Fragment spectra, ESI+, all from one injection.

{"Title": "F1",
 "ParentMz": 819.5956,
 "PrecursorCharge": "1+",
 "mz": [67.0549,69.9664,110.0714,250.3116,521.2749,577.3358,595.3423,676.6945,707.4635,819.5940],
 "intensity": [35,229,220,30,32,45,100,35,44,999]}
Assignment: Small ions: 110.0714 C5H8N3+, 67.0549 C5H7+. Commonly read as 110.0714 (histidine immonium), though other structures fit. No formula scored well. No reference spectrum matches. Eluted at 11.3 min.

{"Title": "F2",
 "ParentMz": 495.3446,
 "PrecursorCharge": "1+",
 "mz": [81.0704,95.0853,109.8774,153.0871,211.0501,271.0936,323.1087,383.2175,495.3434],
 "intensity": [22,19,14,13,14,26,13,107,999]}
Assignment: Ion formula probably C30H48NaO4+. Eluted at 9.8 min.

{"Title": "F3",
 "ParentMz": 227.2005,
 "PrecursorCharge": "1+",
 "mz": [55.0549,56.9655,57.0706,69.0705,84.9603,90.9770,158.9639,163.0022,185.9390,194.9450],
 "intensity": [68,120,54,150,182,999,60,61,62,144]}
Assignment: Ion formula probably C14H27O2+. This ion alone may not settle the call. Some main peaks are unassigned, so the spectrum may be mixed. Eluted at 5.6 min.

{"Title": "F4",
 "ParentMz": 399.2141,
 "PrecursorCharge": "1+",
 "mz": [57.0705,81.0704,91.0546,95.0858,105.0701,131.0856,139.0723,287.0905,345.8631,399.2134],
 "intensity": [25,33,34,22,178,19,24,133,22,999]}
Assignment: Small ions: 131.0856 C10H11+, 105.0701 C8H9+, 95.0858 C7H11+, 91.0546 C7H7+, 81.0704 C6H9+, 57.0705 C4H9+. Commonly read as 91.0546 (benzyl or tropylium), though other structures fit. No formula scored well. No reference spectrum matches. Eluted at 7.8 min.

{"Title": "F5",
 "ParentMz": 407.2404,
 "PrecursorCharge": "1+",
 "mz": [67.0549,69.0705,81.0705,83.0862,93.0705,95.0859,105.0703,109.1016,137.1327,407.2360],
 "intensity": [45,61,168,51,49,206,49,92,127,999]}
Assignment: Small ions: 137.1327 C10H17+, 109.1016 C8H13+, 105.0703 C8H9+, 95.0859 C7H11+, 93.0705 C7H9+, 83.0862 C6H11+, 81.0705 C6H9+, 69.0705 C5H9+, 67.0549 C5H7+. Tentative formulas, best first: C21H36NaO6+ (81% of fragment height). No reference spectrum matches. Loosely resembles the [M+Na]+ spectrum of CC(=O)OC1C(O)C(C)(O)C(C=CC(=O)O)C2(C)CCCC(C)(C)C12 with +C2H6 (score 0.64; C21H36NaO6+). Eluted at 7.9 min.

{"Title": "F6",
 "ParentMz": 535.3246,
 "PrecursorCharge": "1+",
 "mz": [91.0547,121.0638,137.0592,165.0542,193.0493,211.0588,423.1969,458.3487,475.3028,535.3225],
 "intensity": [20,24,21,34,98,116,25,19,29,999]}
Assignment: Neutral losses: C2H4O2 to 475.3028. Small ions: 91.0547 C7H7+. Commonly read as 91.0547 (benzyl or tropylium), though other structures fit. No formula scored well. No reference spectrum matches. Eluted at 8.7 min.

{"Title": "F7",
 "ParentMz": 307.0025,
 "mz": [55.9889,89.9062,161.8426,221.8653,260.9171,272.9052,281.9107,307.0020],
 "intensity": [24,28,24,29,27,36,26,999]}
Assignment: Ion formula probably C10H9ClN4NaO2S+. Eluted at 2.7 min.

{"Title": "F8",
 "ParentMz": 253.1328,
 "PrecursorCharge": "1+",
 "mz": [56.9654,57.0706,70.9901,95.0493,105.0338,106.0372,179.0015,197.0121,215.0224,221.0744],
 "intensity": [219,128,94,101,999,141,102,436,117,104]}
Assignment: Small ions: 95.0493 C6H7O+, 57.0706 C4H9+. No formula scored well. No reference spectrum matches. Eluted at 6.6 min.

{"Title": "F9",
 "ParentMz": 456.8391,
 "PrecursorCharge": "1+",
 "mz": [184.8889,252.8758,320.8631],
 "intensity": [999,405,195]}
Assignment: Reads as inorganic or metal-containing ion. (p = 0.80). Eluted at 12.1 min.

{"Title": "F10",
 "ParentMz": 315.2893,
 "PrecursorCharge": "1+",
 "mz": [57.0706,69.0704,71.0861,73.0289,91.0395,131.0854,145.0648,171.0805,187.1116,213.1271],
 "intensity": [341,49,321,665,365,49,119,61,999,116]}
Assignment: Ion formula probably C19H39O3+. This spectrum alone may not be enough to confirm it. (p = 0.69). Eluted at 9.1 min.
Peaks:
  57.0706 C4H9+
  69.0704 C5H9+
  71.0861 C5H11+
  73.0289 C3H5O2+
  91.0395 C3H7O3+
Structure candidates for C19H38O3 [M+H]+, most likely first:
  hexadecyl 3-hydroxypropanoate, CCCCCCCCCCCCCCCCOC(=O)CCO: 0.13
  hexadecyl 2-hydroxypropanoate, CCCCCCCCCCCCCCCCOC(=O)C(C)O: 0.04
  something else: 0.83

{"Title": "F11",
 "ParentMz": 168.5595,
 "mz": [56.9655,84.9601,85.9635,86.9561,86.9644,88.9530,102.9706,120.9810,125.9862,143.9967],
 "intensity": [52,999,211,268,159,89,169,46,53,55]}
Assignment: Reads as inorganic or metal-containing ion. (p = 0.80). Eluted at 4.5 min.

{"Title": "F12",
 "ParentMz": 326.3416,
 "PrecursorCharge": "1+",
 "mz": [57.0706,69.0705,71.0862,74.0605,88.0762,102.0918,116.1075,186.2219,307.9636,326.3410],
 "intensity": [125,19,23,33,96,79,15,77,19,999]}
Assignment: Tentatively henicosanamide, CCCCCCCCCCCCCCCCCCCCC(N)=O or a related isomer (C21H43NO, [M+H]+). Class: Fatty Acyls. (p = 0.52). Eluted at 9.4 min.
Peaks:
  57.0706 C4H9+
  69.0705 C5H9+
  71.0862 C5H11+
  74.0605 C3H8NO+
  88.0762 C4H10NO+
  102.0918 C5H12NO+
  116.1075 C6H14NO+
  186.2219 C12H28N+
  326.3410 precursor
Structure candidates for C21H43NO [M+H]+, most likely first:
  henicosanamide, CCCCCCCCCCCCCCCCCCCCC(N)=O: 0.52
  something else: 0.48

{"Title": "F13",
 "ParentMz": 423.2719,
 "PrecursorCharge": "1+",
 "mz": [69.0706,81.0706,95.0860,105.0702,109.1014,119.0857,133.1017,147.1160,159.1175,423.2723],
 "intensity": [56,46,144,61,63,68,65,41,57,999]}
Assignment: Small ions: 159.1175 C12H15+, 133.1017 C10H13+, 119.0857 C9H11+, 109.1014 C8H13+, 105.0702 C8H9+, 95.0860 C7H11+, 81.0706 C6H9+, 69.0706 C5H9+. No formula scored well. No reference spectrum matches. Eluted at 8.2 min.

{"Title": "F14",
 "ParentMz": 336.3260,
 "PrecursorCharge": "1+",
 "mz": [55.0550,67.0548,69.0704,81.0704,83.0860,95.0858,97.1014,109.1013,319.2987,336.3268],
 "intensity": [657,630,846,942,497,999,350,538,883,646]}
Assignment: Tentatively the lipid FA 22:2 amide (C22H41NO, [M+H]+). (p = 0.92). Eluted at 7.5 min.
Peaks:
  55.0550 C4H7+
  67.0548 C5H7+
  69.0704 C5H9+
  81.0704 C6H9+
  83.0860 C6H11+
  95.0858 C7H11+
  97.1014 C7H13+
  109.1013 C8H13+
  336.3268 precursor

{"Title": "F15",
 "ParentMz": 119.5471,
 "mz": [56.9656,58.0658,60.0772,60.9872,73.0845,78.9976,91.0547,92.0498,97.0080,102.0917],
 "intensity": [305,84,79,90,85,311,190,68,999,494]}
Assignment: No formula scored well. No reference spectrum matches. Eluted at 0.5 min.

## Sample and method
Acquired on: Q Exactive Plus
Preparation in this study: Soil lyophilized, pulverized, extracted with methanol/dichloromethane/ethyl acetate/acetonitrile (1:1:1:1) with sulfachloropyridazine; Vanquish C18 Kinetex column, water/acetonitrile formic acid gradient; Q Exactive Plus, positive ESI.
Sample metadata: run type: pooled QC; method: C18 reverse phase, positive mode, Q Exactive Plus
Project: Universtiy of Oklahoma USA soils 2019
Accession: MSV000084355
